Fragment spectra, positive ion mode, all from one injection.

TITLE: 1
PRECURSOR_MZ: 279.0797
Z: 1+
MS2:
58.9951;41 C2H3S+
59.9151;12
86.0058;497 C3H4NS+
86.0962;20
100.0213;96 C4H6NS+
103.0537;25
120.0806;33
132.0113;720 C4H6NO2S+
133.0526;17
134.0599;162 C8H8NO+
146.0271;66 C5H8NO2S+
146.0599;149 C9H8NO+
148.0755;1000 C9H10NO+
149.0232;297 C8H5O3+
158.0601;23
159.0674;41
160.0754;47 C10H10NO+
173.0294;40
174.0781;101 C10H10N2O+•
189.0258;15
190.0319;363 C10H8NOS+ (loss of C3H7NO2)
192.0477;107 C10H10NOS+ (loss of C3H5NO2)
228.2771;13
279.0777;78 C13H15N2O3S+ (precursor)
END
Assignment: [M+H]+ of C13H14N2O3S, probably O=C(O)C1CSC(Cc2c[nH]c3ccc(O)cc23)N1. Class: Carboxylic acids and derivatives. Eluted at 3.0 min.
Structure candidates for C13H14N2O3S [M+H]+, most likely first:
0.71 O=C(O)C1CSC(Cc2c[nH]c3ccc(O)cc23)N1
0.29 not listed

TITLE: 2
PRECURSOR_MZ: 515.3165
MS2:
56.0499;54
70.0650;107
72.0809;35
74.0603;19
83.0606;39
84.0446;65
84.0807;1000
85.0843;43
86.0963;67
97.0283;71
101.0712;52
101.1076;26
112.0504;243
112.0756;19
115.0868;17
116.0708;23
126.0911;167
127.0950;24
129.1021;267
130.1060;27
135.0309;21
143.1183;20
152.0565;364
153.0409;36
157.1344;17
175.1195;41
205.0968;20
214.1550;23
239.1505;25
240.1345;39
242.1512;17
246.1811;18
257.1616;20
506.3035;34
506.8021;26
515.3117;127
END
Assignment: Small ions: 129.1021 C6H13N2O+, 126.0911 C7H12NO+, 112.0504 C4H6N3O+, 101.0712 C4H9N2O+, 97.0283 C5H5O2+, 86.0963 C5H12N+, 84.0807 C5H10N+, 84.0446 C4H6NO+, 70.0650 C4H8N+, 56.0499 C3H6N+. Possible markers: 84.0807 (lysine or pipecolate immonium). Eluted at 3.0 min.

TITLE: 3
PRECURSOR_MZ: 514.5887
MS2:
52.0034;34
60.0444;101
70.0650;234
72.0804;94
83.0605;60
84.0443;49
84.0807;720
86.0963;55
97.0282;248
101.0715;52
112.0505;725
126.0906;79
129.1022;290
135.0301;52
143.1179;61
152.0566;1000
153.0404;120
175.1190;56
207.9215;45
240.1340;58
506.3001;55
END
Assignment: Small ions: 143.1179 C7H15N2O+, 135.0301 C5H3N4O+, 129.1022 C6H13N2O+, 112.0505 C4H6N3O+, 97.0282 C5H5O2+, 86.0963 C5H12N+, 84.0807 C5H10N+, 83.0605 C4H7N2+, 72.0804 C4H10N+, 70.0650 C4H8N+, 60.0444 C2H6NO+. Possible markers: 84.0807 (lysine or pipecolate immonium), 70.0650 (proline immonium). Eluted at 3.0 min.

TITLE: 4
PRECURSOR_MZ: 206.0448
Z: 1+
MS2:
55.9400;17
81.9760;18
96.0592;19
104.0497;29
116.0532;22
118.0653;51 C8H8N+ (loss of C2O4)
119.0689;26
132.0443;1000 C8H6NO+ (loss of C2H2O3)
132.0815;20
134.0598;24
144.0811;42
146.0600;106
147.0632;55
160.0392;493 C9H6NO2+ (loss of CH2O2)
162.0563;31
178.0496;372 C9H8NO3+ (loss of CO)
188.0341;315 C10H6NO3+ (loss of H2O)
188.0701;136
189.0743;89
206.0451;26 C10H8NO4+ (precursor)
END
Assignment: Tentatively xanthurenic acid, O=C(O)c1cc(O)c2cccc(O)c2n1 (C10H7NO4, [M+H]+). Eluted at 3.0 min.
Structure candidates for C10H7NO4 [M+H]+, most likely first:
0.63 xanthurenic acid, O=C(O)c1cc(O)c2cccc(O)c2n1
0.37 not listed

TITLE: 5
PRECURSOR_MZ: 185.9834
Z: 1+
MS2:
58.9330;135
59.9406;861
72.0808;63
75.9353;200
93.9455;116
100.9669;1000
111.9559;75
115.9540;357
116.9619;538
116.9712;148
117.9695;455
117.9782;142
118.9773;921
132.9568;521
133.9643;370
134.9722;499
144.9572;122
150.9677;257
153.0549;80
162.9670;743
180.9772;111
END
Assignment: Reads as inorganic or metal-containing ion. Eluted at 3.1 min.

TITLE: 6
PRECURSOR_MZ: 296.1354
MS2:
55.0180;14
57.0338;34
61.0285;35
69.0334;43 C4H5O+
73.0281;19
73.9613;13
81.0334;16
81.0698;276 C6H9+
84.0443;21
85.0283;279 C4H5O2+
86.0966;21
91.0389;21
97.0283;63 C5H5O2+
99.0803;269 C6H11O+
109.0283;27
110.9130;15
112.9569;15
120.0805;38
121.0845;21
124.1245;16
127.0389;69 C6H7O3+
145.0494;125 C6H9O4+
163.0606;32
164.0930;1000 C7H10N5+
279.1431;31
296.1353;249 C12H18N5O4+ (precursor)
END
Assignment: Ion C12H18N5O4+, likely [M+H]+ of C12H17N5O4; structure open. Eluted at 3.1 min.
Structure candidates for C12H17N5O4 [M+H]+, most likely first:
0.33 N6,N6-Dimethyladenosine, CN(C)c1ncnc2c1ncn2C1OC(CO)C(O)C1O
0.67 not listed

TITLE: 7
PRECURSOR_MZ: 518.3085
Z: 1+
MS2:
63.0531;49
70.0651;1000 C4H8N+
72.0807;300 C4H10N+
84.0809;101 C5H10N+
86.0963;56 C5H12N+
89.0967;47 C5H13O+
91.0683;72
108.8799;44
112.0867;57 C5H10N3+
120.0808;564 C8H10N+
128.0765;47
140.0814;90 C6H10N3O+
158.0928;120 C6H12N3O2+
175.1183;141 C6H15N4O2+
212.1374;60
219.1490;100 C13H19N2O+
255.1445;141 C11H19N4O3+
268.7999;59
349.2473;51 C20H33N2O3+
420.3874;55
440.2845;62
518.3069;822 C25H40N7O5+ (precursor)
END
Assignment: Ion C25H40N7O5+, likely [M+H]+ of C25H39N7O5; structure open. Class: Polypeptides. Eluted at 3.2 min.
Structure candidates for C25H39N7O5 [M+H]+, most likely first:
0.07 CC(C)C(NC(=O)C(N)Cc1ccccc1)C(=O)N1CCCC1C(=O)NC(CCCNC(=N)N)C(=O)O (in silico)
0.04 CC(C)C(NC(=O)C(N)Cc1ccccc1)C(=O)NC(CCCNC(=N)N)C(=O)N1CCCC1C(=O)O (in silico)
0.89 not listed

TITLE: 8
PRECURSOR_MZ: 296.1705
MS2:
57.0337;37
61.0284;39
69.0335;61 C4H5O+
79.0546;35
80.8862;20
81.0698;378 C6H9+
85.0283;481 C4H5O2+
87.0438;22
97.0282;119 C5H5O2+
99.0804;474 C6H11O+
109.0282;37
117.0906;21
120.0808;26
127.0388;122 C6H7O3+
129.1579;22
130.0941;22
145.0495;175 C6H9O4+
163.0597;65 C6H11O5+
164.0930;1000
177.1207;21
192.2482;23
197.8128;20
204.9837;26
208.8687;22
224.1266;26
253.1690;25
279.1447;47
END
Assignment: Ion C12H26NO7+, likely [M+NH4]+ of C12H22O7; structure open. Class: Organooxygen compounds. Eluted at 3.2 min.
Structure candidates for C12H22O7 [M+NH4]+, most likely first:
0.14 OCC1OC(OC2CCCCC2O)C(O)C(O)C1O (in silico)
0.10 OCC1OC(OC2CCC(O)CC2)C(O)C(O)C1O
0.76 not listed

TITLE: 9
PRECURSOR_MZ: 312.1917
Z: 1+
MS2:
70.0651;1000 C4H8N+
72.0807;49 C4H10N+
79.0672;14
116.0705;206 C5H10NO2+
169.1334;373 C9H17N2O+
185.8675;15
197.1284;251 C10H17N2O2+
215.1392;28
267.8946;17
312.1922;24 C15H26N3O4+ (precursor)
END
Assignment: Tentatively Pro-Val-Pro, CC(C)C(NC(=O)C1CCCN1)C(=O)N1CCCC1C(=O)O or a related isomer (C15H25N3O4, [M+H]+). Eluted at 3.2 min.
Structure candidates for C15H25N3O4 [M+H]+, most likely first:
0.64 Pro-Val-Pro, CC(C)C(NC(=O)C1CCCN1)C(=O)N1CCCC1C(=O)O
0.06 Val-pro-pro, CC(C)C(N)C(=O)N1CCCC1C(=O)N1CCCC1C(=O)O
0.30 not listed

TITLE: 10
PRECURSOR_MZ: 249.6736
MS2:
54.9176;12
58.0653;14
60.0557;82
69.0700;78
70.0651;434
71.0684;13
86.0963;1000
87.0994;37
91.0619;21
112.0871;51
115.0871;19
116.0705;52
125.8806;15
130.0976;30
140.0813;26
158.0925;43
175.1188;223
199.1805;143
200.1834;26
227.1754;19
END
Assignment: Unassigned. Eluted at 3.2 min.

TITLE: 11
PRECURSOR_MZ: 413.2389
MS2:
60.0709;32
70.0651;152 C4H8N+
74.0599;45 C3H8NO+
79.9254;35
82.0650;63 C5H8N+
84.0807;313 C5H10N+
86.0965;98 C5H12N+
110.0963;251 C7H12N+
112.1118;116 C7H14N+
120.0803;44 C8H10N+
129.1019;45 C6H13N2O+
130.0860;45 C6H12NO2+
136.0614;189
162.0412;98
215.1411;54 C13H17N3+•
264.2082;55 C17H28O2+•
281.0992;81
308.1974;116 C16H26N3O3+
326.2067;81 C16H28N3O4+ (loss of C3H5NO2)
371.2296;69
413.2391;1000 C19H33N4O6+ (precursor)
END
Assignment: Ion formula probably C19H33N4O6+. Eluted at 3.2 min.

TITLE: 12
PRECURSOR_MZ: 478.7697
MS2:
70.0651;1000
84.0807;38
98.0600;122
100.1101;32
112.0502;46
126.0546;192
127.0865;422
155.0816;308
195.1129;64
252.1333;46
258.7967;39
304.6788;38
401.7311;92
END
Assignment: Small ions: 155.0816 C7H11N2O2+, 127.0865 C6H11N2O+, 126.0546 C6H8NO2+, 98.0600 C5H8NO+, 70.0651 C4H8N+. Possible markers: 70.0651 (proline immonium). Eluted at 3.2 min.

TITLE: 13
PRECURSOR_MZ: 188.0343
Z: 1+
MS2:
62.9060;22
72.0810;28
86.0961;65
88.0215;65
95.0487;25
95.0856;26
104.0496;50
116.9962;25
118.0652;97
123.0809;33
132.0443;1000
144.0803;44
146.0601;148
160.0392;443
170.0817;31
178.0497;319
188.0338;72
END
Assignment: Likely calcium adduct ion: CaC4H10N3O3+. Eluted at 3.2 min.

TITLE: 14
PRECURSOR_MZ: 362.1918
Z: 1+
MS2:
56.0497;214 C3H6N+
58.0653;51 C3H8N+
70.0651;105 C4H8N+
74.0599;635 C3H8NO+
84.0443;432 C4H6NO+
84.0805;58 C5H10N+
85.0282;82 C4H5O2+
86.0962;282 C5H12N+
91.0617;93
101.0710;220 C4H9N2O+
102.0549;350 C4H8NO2+
112.0392;52 C5H6NO2+
112.0756;140 C6H10NO+
114.0547;53 C5H8NO2+
119.0812;63 C4H11N2O2+
132.1016;231 C6H14NO2+
140.0704;395 C7H10NO2+
158.0812;83 C7H12NO3+
168.0654;231 C8H10NO3+
170.0453;72 C7H8NO4+
185.0921;174 C8H13N2O3+
197.1289;65 C10H17N2O2+
203.1026;788 C8H15N2O4+
231.0974;1000 C9H15N2O5+
243.1332;155 C11H19N2O4+
261.1435;100 C11H21N2O5+
261.7816;53
330.2225;56
END
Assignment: Tentatively Thr-Glu-Ile, CCC(C)C(NC(=O)C(CCC(=O)O)NC(=O)C(N)C(C)O)C(=O)O or a related isomer (C15H27N3O7, [M+H]+). Eluted at 3.3 min.
Structure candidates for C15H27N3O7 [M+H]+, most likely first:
0.25 Thr-Glu-Leu, CC(C)CC(NC(=O)C(CCC(=O)O)NC(=O)C(N)C(C)O)C(=O)O
0.09 Thr-Glu-Ile, CCC(C)C(NC(=O)C(CCC(=O)O)NC(=O)C(N)C(C)O)C(=O)O
0.66 not listed

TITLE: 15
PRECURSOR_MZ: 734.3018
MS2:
56.0497;59 C3H6N+
60.0444;35
70.0651;1000 C4H8N+
72.0808;26
74.0600;73 C3H8NO+
84.0444;170 C4H6NO+
84.0807;451 C5H10N+
88.0392;38
91.0620;56
102.0548;243 C4H8NO2+
112.0391;40
115.0866;23
129.1021;446 C6H13N2O+
130.0499;59 C5H8NO3+
130.0867;22
141.1022;314 C7H13N2O+
167.0811;51 C8H11N2O2+
167.1178;23
169.0970;299 C8H13N2O2+
169.1343;21
185.0922;30
195.0765;57 C9H11N2O3+
199.0714;33
213.0864;67 C9H13N2O4+
226.1172;20
240.1343;109 C11H18N3O3+
240.1551;22
241.0825;48
244.1285;26
259.0919;20
342.1295;170
360.1392;53
362.1358;27
413.1634;114
431.1783;21
734.2931;86 C29H48N7O13S+ (precursor)
END
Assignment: Ion C29H48N7O13S+, likely [M+H]+ of C29H47N7O13S; structure open. A better scan would help confirm this. Eluted at 3.3 min.
Structure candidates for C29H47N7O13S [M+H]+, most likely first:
0.08 CSCCC(NC(=O)C(CC(=O)O)NC(=O)C1CCCN1C(=O)C(CCC(=O)O)NC(=O)C(CCCCN)NC(=O)C(N)CC(=O)O)C(=O)O (in silico)
0.03 CSCCC(NC(=O)C(CC(=O)O)NC(=O)C1CCCN1C(=O)C(CCC(=O)O)NC(=O)C(CC(=O)O)NC(=O)C(N)CCCCN)C(=O)O (in silico)
0.89 not listed

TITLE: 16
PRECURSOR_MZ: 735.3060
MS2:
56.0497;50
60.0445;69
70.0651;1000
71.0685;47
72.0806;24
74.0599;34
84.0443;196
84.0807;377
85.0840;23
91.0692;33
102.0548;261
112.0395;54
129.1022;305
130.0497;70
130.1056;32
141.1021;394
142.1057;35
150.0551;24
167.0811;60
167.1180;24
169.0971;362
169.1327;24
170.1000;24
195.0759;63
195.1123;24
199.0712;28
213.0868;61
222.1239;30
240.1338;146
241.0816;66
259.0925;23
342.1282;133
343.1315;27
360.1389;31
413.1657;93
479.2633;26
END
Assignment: Small ions: 169.0971 C8H13N2O2+, 167.0811 C8H11N2O2+, 141.1021 C7H13N2O+, 130.0497 C5H8NO3+, 129.1022 C6H13N2O+, 112.0395 C5H6NO2+, 102.0548 C4H8NO2+, 84.0807 C5H10N+, 84.0443 C4H6NO+, 70.0651 C4H8N+, 60.0445 C2H6NO+. Possible markers: 84.0807 (lysine or pipecolate immonium), 84.0443 (glutamate or glutamine fragment), 70.0651 (proline immonium). Eluted at 3.3 min.

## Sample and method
Species: Mus musculus
Mass spectrometer: Q Exactive
Study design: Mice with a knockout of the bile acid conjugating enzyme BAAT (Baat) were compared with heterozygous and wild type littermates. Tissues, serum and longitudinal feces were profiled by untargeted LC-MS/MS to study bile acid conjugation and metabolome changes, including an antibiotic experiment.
Extract: 70% methanol
Genotype: Baat knockout
Material: ileum
Dataset: BAAT knockout mouse metabolome
